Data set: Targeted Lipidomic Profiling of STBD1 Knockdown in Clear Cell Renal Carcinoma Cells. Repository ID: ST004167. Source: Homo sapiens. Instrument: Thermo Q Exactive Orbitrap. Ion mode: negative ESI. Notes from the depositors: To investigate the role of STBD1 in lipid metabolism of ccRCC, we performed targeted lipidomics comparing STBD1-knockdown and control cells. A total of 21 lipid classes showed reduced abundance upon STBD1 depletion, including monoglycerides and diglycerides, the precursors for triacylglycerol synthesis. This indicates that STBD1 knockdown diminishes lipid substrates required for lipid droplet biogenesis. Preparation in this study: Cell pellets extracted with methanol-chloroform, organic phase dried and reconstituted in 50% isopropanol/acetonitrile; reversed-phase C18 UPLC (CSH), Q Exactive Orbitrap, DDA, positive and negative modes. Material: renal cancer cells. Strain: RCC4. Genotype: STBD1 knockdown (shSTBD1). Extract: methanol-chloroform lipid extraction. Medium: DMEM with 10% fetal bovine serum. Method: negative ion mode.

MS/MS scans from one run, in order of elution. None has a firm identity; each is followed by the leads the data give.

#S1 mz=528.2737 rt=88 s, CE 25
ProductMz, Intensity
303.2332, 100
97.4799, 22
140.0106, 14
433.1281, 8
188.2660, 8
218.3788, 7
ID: C26H43NO8P-; most likely C26H44NO8P as [M-H]-. No structure assigned. Class: Glycerophospholipids. This scan alone may not settle the call.
Peak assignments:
140.0106 = C6H4O4-•
303.2332 = C20H31O2-
Candidates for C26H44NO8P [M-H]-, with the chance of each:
CCCCCC=CCC=CCC=CCC=CCCCC(=O)OC(COC=O)COP(=O)(O)OCCN (in silico) 0.09
CCCCCC=CCC=CCC=CCC=CCCCC(=O)OCC(COP(=O)(O)OCCN)OC=O (in silico) 0.04
none of these 0.87

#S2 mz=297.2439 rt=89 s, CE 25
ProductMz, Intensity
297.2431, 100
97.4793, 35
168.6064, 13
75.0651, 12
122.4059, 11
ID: Composition C18H33O3-; not identified further. This scan alone may not settle the call.

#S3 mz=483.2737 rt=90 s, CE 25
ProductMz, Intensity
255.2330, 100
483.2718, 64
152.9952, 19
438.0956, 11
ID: Probably LPG 16:0, C22H45O9P, as [M-H]-.
Peak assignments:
152.9952 = C3H6O5P-
255.2330 = C16H31O2-
483.2718 = precursor

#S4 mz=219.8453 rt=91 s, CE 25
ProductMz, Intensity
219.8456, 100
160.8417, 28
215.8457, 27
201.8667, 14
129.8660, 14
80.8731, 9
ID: Reads as inorganic or metal-containing ion.

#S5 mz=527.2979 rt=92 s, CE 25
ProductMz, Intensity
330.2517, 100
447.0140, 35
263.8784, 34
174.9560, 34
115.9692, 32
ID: Composition C27H45NO7P-; not identified further. What was isolated is the M+1 isotope of that ion.

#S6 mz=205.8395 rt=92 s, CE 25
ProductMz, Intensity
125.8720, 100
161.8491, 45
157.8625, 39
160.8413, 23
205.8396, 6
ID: Reads as inorganic or metal-containing ion.

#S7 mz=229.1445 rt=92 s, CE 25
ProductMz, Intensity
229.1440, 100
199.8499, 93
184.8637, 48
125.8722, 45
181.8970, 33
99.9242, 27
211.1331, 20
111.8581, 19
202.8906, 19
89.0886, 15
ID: Best ion formula, uncertain: C12H21O4-. This scan alone may not settle the call. Some main peaks are unassigned, so the spectrum may be mixed. The spectrum may be mixed.

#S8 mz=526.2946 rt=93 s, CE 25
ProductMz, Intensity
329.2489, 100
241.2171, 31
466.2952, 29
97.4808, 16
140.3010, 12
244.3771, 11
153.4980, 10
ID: A weak lead: LPE 22:5, C27H46NO7P, [M-H]-. This scan alone may not settle the call.
Peak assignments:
241.2171 = C15H29O2-
329.2489 = C22H33O2-

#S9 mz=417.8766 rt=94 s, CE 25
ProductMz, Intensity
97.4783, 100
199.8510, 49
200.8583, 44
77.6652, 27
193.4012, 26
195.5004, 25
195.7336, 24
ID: Reads as inorganic or metal-containing ion.

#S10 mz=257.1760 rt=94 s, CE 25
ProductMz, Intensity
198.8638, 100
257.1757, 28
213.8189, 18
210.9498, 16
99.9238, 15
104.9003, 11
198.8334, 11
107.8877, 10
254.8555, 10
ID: Reads as inorganic or metal-containing ion. This scan alone may not settle the call. The spectrum may be mixed.

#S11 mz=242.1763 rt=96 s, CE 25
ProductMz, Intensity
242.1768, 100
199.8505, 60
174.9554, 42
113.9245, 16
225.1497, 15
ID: Reads as inorganic or metal-containing ion.

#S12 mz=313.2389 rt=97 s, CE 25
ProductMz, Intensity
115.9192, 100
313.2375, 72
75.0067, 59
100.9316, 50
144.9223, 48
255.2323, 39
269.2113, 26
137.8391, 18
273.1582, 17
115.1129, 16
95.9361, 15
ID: Best ion formula, uncertain: C18H33O4-. This scan alone may not settle the call. Some main peaks are unassigned, so the spectrum may be mixed. The spectrum may be mixed.

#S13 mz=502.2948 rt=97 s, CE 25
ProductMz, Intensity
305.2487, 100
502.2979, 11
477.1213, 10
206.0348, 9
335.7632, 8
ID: A weak lead: LPE 20:3, C25H46NO7P, [M-H]-. This scan alone may not settle the call.
Peak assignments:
305.2487 = C20H33O2-
502.2979 = precursor

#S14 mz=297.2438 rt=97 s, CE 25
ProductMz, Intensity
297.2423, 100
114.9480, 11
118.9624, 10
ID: Best ion formula, uncertain: C18H33O3-. This scan alone may not settle the call.

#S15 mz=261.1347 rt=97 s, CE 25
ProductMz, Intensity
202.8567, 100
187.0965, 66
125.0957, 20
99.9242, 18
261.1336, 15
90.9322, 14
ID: Best ion formula, uncertain: C12H21O6-. This ion alone may not settle the call. Some main peaks are unassigned, so the spectrum may be mixed.

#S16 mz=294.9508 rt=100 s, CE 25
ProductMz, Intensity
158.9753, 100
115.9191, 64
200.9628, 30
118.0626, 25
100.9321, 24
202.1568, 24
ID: Reads as inorganic or metal-containing ion. The spectrum may be mixed.

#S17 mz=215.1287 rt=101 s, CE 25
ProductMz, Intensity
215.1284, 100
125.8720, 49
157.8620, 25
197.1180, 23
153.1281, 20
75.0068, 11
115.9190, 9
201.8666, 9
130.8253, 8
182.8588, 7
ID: C11H19O4-; most likely C11H20O4 as [M-H]-. No structure assigned.

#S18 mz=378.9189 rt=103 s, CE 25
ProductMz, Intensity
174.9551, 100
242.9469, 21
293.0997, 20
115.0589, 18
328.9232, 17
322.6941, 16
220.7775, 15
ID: Reads as inorganic or metal-containing ion.

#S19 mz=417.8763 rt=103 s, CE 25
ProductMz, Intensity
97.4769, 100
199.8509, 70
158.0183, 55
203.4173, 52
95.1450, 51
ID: Reads as inorganic or metal-containing ion. This scan alone may not settle the call.

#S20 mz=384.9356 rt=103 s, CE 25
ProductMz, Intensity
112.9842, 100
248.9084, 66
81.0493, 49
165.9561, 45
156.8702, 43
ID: Reads as inorganic or metal-containing ion.

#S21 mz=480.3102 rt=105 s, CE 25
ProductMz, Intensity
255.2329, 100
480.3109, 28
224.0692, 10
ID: C23H47NO7P-; most likely C23H48NO7P as [M-H]-. No structure assigned.
Peak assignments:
224.0692 = C7H15NO5P-
255.2329 = C16H31O2-
480.3109 = precursor
Candidates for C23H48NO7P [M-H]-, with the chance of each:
CCCCCCCCCCCCCCCC(=O)OCC(O)COP(=O)(O)OCCN(C)C 0.38
CCCCCCCCCCCCCCCC(=O)OC(COCC)COP(=O)(O)OCCN 0.09
none of these 0.53

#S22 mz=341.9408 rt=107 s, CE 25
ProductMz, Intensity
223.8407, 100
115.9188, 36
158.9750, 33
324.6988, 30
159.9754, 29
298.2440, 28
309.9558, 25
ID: Reads as inorganic or metal-containing ion. This scan alone may not settle the call.
